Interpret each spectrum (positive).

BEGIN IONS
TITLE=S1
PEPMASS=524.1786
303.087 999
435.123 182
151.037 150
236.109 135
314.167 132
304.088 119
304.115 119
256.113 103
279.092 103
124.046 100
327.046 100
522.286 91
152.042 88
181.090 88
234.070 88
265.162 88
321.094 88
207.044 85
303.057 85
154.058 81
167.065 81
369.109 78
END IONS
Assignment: Tentative composition C24H30NO12+. This scan alone may not settle the call. It comes off at 94 s.
Annotated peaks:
m/z 303.057 C8H15O12+
m/z 303.087 C16H15O6+
m/z 304.115 C13H20O8+•
m/z 314.167 C23H22O+•

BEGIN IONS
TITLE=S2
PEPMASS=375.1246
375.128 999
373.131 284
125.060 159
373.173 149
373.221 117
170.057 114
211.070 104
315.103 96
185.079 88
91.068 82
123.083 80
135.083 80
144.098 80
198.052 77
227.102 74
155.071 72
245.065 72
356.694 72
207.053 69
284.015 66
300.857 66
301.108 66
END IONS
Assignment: Precursor loses C2H4O2 to 315.103. By mass alone: 125.060 C7H9O2+. It comes off at 104 s.

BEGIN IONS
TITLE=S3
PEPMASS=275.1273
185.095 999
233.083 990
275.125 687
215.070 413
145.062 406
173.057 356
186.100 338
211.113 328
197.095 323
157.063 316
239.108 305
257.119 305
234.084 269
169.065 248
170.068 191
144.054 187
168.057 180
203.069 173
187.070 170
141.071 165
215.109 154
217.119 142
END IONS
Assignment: No confident match or formula. It comes off at 138 s.

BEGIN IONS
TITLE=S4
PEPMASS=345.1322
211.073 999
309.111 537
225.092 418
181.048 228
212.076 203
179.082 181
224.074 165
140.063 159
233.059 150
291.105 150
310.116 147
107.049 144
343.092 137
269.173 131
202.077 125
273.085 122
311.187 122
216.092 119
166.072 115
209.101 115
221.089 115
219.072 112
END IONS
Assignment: Tentative composition C19H21O6+. This scan alone may not settle the call. Some main peaks are unassigned, so the spectrum may be mixed. It comes off at 150 s.

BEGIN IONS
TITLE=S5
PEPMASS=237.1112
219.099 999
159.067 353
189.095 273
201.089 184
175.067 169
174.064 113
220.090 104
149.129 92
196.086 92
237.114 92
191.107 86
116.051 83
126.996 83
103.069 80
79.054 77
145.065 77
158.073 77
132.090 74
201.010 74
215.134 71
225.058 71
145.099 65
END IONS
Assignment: Tentative composition C13H17O4+. Another ion of the same compound would help confirm this. It comes off at 158 s.

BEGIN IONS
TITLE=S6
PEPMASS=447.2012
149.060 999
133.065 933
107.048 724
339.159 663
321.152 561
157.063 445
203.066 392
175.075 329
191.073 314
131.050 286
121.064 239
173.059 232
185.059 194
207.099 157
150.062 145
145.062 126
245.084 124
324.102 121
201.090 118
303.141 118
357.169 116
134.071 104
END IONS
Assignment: Ion C24H31O8+, likely [M+H]+ of C24H30O8; structure open. It comes off at 180 s.
Candidates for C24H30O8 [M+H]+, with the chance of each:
O=C(CCc1ccc(O)cc1)CC(CCc1ccc(O)cc1)OC1OCC(O)C(O)C1O (0.21)
not listed (0.79)
Annotated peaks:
m/z 107.048 C7H7O+
m/z 121.064 C8H9O+
m/z 133.065 C9H9O+
m/z 149.060 C9H9O2+
m/z 173.059 C11H9O2+
m/z 175.075 C11H11O2+
m/z 185.059 C12H9O2+
m/z 201.090 C13H13O2+
m/z 339.159 C21H23O4+
m/z 357.169 C21H25O5+ (C3H6O3 lost)

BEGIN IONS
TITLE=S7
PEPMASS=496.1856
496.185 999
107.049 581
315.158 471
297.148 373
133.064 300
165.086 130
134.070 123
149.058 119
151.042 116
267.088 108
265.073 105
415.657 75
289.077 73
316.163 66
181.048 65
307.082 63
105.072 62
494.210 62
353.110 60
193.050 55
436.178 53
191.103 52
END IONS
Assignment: By mass alone: 107.049 C7H7O+. It comes off at 186 s.

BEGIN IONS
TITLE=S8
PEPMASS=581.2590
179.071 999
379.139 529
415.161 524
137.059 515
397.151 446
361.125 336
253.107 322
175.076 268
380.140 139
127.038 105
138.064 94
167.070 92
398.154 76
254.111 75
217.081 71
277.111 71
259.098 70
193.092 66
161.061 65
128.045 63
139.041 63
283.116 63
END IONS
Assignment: Tentative composition C29H41O12+. This scan alone may not settle the call. It comes off at 193 s.
Annotated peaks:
m/z 127.038 C6H7O3+
m/z 137.059 C8H9O2+
m/z 167.070 C9H11O3+
m/z 175.076 C11H11O2+
m/z 179.071 C10H11O3+
m/z 253.107 C13H17O5+
m/z 283.116 C14H19O6+
m/z 379.139 C19H23O8+
m/z 415.161 C19H27O10+

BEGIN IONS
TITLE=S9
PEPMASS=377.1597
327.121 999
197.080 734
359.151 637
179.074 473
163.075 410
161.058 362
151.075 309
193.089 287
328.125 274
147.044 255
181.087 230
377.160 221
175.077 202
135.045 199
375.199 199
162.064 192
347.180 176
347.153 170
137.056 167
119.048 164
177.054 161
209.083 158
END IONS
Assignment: Ion C20H25O7+, likely [M+H]+ of C20H24O7; structure open. It comes off at 199 s.

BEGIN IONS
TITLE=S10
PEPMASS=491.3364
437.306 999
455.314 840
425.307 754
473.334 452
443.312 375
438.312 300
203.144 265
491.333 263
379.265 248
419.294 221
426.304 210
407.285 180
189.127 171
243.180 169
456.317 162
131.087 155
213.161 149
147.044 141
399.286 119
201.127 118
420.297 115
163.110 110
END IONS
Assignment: Tentative composition C29H47O6+. It comes off at 205 s.

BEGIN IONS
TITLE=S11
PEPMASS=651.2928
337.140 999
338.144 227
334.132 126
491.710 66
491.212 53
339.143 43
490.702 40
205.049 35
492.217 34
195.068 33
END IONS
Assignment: [2M+Na]+ of C19H22O4; best candidate, uncertain: Platyphyllonol, O=C(CCc1ccc(O)cc1)CC(O)CCc1ccc(O)cc1. Another ion of the same compound would help confirm this. It comes off at 211 s.
Annotated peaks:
m/z 334.132 C23H19NaO+•
m/z 337.140 C19H22NaO4+

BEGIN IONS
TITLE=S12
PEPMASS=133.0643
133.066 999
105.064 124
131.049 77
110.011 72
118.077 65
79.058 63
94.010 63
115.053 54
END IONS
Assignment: Ion formula C9H9O+; adduct and structure open. May be an in-source fragment. It comes off at 212 s.

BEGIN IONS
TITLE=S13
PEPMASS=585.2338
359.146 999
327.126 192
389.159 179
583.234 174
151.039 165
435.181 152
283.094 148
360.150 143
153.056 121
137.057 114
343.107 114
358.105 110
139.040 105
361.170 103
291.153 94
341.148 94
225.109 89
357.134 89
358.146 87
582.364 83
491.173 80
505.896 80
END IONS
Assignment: Tentative composition C31H37O11+. This scan alone may not settle the call. It comes off at 218 s.

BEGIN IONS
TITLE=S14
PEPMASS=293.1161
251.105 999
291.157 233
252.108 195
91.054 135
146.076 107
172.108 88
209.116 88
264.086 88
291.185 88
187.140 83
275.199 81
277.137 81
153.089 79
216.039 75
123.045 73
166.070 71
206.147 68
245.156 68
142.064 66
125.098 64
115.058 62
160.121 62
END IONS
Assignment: Ion formula C19H17O3+; adduct and structure open. This scan alone may not settle the call. It comes off at 231 s.
Annotated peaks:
m/z 91.054 C7H7+
m/z 123.045 C7H7O2+
m/z 251.105 C17H15O2+ (C2H2O lost)

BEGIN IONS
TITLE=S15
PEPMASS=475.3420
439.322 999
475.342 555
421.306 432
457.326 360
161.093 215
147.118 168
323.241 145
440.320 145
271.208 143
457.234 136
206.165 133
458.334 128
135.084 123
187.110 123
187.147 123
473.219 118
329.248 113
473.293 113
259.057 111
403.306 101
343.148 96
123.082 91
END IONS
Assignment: Ion formula C29H47O5+; adduct and structure open. It comes off at 233 s.

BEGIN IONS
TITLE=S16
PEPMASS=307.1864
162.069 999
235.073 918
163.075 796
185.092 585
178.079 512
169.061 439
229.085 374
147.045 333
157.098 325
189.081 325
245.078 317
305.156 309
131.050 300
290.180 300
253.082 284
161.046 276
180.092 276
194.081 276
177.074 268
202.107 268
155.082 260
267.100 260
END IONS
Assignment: Not annotated. It comes off at 280 s.

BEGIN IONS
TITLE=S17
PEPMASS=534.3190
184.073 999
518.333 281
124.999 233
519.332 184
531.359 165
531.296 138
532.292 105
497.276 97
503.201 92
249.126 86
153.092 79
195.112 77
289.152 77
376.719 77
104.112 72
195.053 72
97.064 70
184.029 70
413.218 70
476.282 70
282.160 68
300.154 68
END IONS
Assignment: Tentative composition C26H49NO8P+. Likely class: Glycerophospholipids. It comes off at 285 s.
Annotated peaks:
m/z 97.064 C6H9O+
m/z 124.999 C2H6O4P+
m/z 153.092 C9H13O2+
m/z 184.073 C5H15NO4P+
m/z 249.126 C18H17O+

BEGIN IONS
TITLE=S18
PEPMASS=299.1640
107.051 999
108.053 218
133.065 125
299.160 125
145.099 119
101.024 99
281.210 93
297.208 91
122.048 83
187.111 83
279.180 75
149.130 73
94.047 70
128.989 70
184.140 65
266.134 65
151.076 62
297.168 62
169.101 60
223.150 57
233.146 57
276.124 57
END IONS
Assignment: Ion C19H23O3+, likely [M+H]+ of C19H22O3; structure open. It comes off at 288 s.

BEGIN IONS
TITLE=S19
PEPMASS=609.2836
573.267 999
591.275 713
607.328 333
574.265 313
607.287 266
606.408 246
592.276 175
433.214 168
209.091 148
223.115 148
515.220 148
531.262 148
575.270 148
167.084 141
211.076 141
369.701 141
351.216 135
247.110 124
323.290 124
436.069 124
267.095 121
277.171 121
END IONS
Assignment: Tentative composition C38H41O7+. It comes off at 315 s.

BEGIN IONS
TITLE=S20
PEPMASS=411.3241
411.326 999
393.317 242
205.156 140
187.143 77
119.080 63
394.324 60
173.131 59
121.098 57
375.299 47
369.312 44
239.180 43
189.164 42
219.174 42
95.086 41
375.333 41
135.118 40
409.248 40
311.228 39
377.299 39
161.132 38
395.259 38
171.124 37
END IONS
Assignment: Tentative composition C28H43O2+. This scan alone may not settle the call. It comes off at 364 s.

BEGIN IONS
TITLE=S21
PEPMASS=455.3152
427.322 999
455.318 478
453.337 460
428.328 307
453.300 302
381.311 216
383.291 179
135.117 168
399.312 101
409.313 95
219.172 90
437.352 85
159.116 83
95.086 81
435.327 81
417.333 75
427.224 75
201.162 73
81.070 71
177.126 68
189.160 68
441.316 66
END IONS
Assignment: Tentative composition C29H43O4+. It comes off at 375 s.

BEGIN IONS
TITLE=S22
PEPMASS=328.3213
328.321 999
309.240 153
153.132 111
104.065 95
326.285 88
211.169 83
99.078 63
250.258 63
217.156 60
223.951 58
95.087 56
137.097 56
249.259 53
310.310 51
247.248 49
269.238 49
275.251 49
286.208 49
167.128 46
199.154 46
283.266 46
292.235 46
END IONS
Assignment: Tentative composition C20H42NO2+. It comes off at 376 s.
